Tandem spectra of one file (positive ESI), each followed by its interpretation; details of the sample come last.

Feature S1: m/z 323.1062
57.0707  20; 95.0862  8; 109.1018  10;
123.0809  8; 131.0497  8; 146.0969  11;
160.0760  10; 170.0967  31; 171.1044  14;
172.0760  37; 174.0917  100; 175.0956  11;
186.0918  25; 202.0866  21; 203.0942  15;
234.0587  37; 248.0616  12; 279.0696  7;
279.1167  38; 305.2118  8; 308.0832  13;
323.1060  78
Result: C15H19N2O4S+; most likely C15H18N2O4S as [M+H]+. No structure assigned. Likely class: Naphthalenes. Retention time: 23.5 min.
Peaks: 57.0707 = C4H9+; 95.0862 = C7H11+; 109.1018 = C8H13+; 123.0809 = C8H11O+; 131.0497 = C9H7O+; 146.0969 = C10H12N+; 160.0760 = C10H10NO+; 172.0760 = C11H10NO+; 186.0918 = C12H12NO+; 202.0866 = C12H12NO2+; 203.0942 = C12H13NO2+•; 234.0587 = C12H12NO2S+ loss of C3H7NO2; 248.0616 = C12H12N2O2S+•; 279.0696 = C14H15O4S+ loss of CH4N2; 279.1167 = C14H19N2O2S+ loss of CO2; 308.0832 = C14H16N2O4S+•; 323.1060 = precursor

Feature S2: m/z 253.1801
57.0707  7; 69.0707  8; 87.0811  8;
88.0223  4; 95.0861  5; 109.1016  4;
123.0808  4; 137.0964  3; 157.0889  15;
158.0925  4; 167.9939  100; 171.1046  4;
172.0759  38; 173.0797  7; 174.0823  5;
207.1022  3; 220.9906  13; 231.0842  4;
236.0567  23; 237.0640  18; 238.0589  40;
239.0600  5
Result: C15H25O3+; most likely C15H24O3 as [M+H]+. No structure assigned. Much of the strong signal is not assigned to this ion. Retention time: 23.5 min.

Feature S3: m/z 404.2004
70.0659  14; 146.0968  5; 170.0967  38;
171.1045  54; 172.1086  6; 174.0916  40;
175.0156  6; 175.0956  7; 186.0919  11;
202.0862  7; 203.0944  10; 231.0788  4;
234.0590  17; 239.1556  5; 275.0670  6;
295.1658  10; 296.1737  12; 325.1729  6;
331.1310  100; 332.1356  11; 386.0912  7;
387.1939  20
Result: Fragments with one fitting formula: 146.0968 C10H12N+, 70.0659 C4H8N+. Retention time: 23.5 min.

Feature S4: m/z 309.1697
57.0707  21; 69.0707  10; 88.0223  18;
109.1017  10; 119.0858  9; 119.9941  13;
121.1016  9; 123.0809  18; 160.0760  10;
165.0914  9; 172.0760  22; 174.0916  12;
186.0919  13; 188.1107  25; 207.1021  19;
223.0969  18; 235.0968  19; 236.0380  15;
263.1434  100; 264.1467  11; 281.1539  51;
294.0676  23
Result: Ion formula probably C17H25O5+. This spectrum alone may not be enough to confirm it. Much of the strong signal is not assigned to this ion. Retention time: 23.5 min.

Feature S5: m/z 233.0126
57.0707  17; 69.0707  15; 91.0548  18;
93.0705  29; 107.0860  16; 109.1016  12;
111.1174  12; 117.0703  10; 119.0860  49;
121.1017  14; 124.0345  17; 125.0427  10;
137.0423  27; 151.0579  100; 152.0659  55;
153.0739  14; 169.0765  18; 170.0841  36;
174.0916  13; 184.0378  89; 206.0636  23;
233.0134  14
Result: Fragments with one fitting formula: 93.0705 C7H9+, 91.0548 C7H7+. Possible markers: 91.0548 (benzyl or tropylium). Retention time: 23.5 min.

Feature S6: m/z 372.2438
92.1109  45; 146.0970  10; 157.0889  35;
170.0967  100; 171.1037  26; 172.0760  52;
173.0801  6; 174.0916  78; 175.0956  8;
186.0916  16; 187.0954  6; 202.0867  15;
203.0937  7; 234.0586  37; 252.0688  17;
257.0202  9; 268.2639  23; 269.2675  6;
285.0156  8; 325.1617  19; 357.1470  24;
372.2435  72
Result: Ion formula probably C25H30N3+. Retention time: 23.5 min.

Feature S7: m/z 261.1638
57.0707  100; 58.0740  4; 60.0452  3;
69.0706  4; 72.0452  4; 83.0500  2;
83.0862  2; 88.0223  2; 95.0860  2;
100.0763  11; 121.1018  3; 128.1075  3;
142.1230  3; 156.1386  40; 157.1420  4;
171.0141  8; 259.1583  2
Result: Fragments with one fitting formula: 100.0763 C5H10NO+, 57.0707 C4H9+. Tentative formulas, best first: C12H25N2O2S+ (84% of fragment height). Retention time: 23.5 min.

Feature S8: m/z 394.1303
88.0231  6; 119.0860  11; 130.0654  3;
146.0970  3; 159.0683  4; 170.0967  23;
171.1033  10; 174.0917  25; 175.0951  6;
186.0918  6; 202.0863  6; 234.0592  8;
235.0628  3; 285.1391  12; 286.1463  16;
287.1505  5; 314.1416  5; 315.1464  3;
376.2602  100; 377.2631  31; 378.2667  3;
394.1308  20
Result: Fragments with one fitting formula: 119.0860 C9H11+. Retention time: 23.5 min.

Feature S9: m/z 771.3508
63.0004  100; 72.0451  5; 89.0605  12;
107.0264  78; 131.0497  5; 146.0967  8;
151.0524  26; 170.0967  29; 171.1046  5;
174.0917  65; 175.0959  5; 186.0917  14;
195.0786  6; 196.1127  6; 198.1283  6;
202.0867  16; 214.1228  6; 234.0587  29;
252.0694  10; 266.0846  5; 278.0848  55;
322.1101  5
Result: Fragments with one fitting formula: 146.0967 C10H12N+, 89.0605 C4H9O2+. Retention time: 23.5 min.

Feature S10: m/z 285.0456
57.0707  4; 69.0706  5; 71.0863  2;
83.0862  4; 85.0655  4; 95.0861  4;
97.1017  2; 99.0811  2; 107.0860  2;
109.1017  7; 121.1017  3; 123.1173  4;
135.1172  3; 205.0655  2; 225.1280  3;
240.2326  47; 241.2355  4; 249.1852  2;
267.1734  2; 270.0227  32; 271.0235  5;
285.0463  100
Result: Fragments with one fitting formula: 83.0862 C6H11+, 69.0706 C5H9+, 57.0707 C4H9+. Retention time: 23.5 min.

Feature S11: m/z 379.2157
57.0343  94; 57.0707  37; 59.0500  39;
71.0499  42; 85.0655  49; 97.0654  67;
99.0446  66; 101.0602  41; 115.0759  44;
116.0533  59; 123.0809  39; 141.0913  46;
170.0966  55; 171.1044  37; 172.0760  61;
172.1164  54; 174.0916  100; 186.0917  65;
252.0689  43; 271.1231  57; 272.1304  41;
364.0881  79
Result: Ion formula probably C17H32NO8+. The selected precursor is its M+1 isotope peak. Retention time: 23.5 min.

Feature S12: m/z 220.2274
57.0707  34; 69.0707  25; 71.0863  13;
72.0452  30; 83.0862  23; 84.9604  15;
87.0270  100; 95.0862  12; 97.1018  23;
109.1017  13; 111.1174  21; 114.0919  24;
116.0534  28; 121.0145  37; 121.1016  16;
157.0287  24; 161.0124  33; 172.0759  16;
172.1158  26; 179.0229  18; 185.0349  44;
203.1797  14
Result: Not annotated. Retention time: 23.5 min.

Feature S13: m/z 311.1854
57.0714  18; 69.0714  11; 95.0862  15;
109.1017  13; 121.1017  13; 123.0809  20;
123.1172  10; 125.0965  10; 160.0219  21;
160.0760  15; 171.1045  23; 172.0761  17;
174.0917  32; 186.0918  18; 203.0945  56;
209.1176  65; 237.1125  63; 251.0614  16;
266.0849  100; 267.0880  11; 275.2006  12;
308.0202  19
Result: Fragments with one fitting formula: 125.0965 C8H13O+, 123.1172 C9H15+, 123.0809 C8H11O+, 121.1017 C9H13+, 109.1017 C8H13+, 95.0862 C7H11+. Retention time: 23.5 min.

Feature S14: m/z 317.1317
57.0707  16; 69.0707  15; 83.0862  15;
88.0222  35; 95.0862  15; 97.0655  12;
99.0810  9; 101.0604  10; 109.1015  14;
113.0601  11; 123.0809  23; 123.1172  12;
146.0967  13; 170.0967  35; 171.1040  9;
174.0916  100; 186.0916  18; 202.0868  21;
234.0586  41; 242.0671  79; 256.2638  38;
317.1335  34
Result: Fragments with one fitting formula: 146.0967 C10H12N+, 123.1172 C9H15+, 123.0809 C8H11O+, 113.0601 C6H9O2+, 109.1015 C8H13+, 101.0604 C5H9O2+, 99.0810 C6H11O+, 97.0655 C6H9O+, 95.0862 C7H11+, 83.0862 C6H11+, 69.0707 C5H9+, 57.0707 C4H9+. Retention time: 23.5 min.

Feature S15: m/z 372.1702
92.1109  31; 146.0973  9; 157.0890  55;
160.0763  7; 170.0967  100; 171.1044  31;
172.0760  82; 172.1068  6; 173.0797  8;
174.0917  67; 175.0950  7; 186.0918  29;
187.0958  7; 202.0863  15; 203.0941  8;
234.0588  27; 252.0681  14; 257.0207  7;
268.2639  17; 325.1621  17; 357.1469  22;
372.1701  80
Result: Probably not a sample metabolite as such: calcium adduct ion, CaC13H33N2O5Cl+. Retention time: 23.5 min.

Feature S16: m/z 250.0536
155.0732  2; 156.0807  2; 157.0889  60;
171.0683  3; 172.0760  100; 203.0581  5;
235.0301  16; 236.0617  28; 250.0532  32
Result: Ion formula probably C12H12NO3S+. This spectrum alone may not be enough to confirm it. Retention time: 23.5 min.
Peaks: 157.0889 = C11H11N+•; 172.0760 = C11H10NO+ loss of CH2O2S; 235.0301 = C11H9NO3S+•; 250.0532 = precursor

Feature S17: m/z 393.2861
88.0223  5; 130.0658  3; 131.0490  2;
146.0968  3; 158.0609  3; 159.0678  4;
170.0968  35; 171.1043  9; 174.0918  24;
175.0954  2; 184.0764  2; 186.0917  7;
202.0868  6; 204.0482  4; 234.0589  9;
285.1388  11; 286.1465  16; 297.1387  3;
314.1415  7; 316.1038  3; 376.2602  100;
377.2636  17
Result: Ion formula probably C21H37N4O3+. Another ion of the same compound would help confirm this. Retention time: 23.5 min.
Peaks: 186.0917 = C12H12NO+; 202.0868 = C12H12NO2+; 376.2602 = C21H34N3O3+ loss of NH3

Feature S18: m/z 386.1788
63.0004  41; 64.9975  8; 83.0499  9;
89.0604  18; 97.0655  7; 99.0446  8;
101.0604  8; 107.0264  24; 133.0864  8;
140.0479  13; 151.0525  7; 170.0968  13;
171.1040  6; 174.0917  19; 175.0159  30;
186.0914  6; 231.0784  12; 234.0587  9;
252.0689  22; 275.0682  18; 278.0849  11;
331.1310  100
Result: Fragments with one fitting formula: 133.0864 C6H13O3+, 101.0604 C5H9O2+, 99.0446 C5H7O2+, 97.0655 C6H9O+, 89.0604 C4H9O2+, 83.0499 C5H7O+. Possible markers: 89.0604 (polyethylene glycol unit). Retention time: 23.5 min.

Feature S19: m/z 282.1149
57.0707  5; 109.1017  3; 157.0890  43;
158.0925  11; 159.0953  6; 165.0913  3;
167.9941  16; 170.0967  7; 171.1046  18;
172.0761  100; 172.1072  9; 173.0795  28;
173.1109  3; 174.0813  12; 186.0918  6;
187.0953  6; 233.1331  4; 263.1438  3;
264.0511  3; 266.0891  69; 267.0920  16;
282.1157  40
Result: Ion formula probably C14H20NO3S+. Another ion of the same compound would help confirm this. Retention time: 23.5 min.
Peaks: 57.0707 = C4H9+; 157.0890 = C11H11N+•; 172.0761 = C11H10NO+; 186.0918 = C12H12NO+ loss of C2H8O2S; 282.1157 = precursor

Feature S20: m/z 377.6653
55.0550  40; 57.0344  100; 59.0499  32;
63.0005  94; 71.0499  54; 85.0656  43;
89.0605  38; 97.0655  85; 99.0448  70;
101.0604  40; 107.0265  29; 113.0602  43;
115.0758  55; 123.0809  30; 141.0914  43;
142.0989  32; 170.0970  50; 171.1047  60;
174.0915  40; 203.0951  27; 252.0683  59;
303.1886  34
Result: Fragments with one fitting formula: 123.0809 C8H11O+, 115.0758 C6H11O2+, 113.0602 C6H9O2+, 101.0604 C5H9O2+, 99.0448 C5H7O2+, 97.0655 C6H9O+, 89.0605 C4H9O2+, 85.0656 C5H9O+, 71.0499 C4H7O+, 59.0499 C3H7O+, 57.0344 C3H5O+, 55.0550 C4H7+. Possible markers: 89.0605 (polyethylene glycol unit). Retention time: 23.5 min.

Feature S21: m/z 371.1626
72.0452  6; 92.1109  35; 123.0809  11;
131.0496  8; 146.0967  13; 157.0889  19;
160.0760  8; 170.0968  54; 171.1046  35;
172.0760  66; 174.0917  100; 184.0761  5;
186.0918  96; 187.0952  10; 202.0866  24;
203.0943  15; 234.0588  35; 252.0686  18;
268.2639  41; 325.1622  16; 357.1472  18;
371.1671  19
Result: Fragments with one fitting formula: 146.0967 C10H12N+, 123.0809 C8H11O+, 72.0452 C3H6NO+. Retention time: 23.5 min.

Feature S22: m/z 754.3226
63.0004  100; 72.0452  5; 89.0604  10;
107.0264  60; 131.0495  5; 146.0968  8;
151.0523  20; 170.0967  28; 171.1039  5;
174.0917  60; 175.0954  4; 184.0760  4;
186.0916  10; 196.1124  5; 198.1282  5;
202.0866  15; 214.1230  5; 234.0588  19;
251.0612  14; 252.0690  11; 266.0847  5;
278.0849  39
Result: Fragments with one fitting formula: 146.0968 C10H12N+, 89.0604 C4H9O2+. Retention time: 23.5 min.

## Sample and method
Source given for the study: environmental samples
Sample metadata: material: fracking fluid; method: amino acid targeted analysis
Dataset: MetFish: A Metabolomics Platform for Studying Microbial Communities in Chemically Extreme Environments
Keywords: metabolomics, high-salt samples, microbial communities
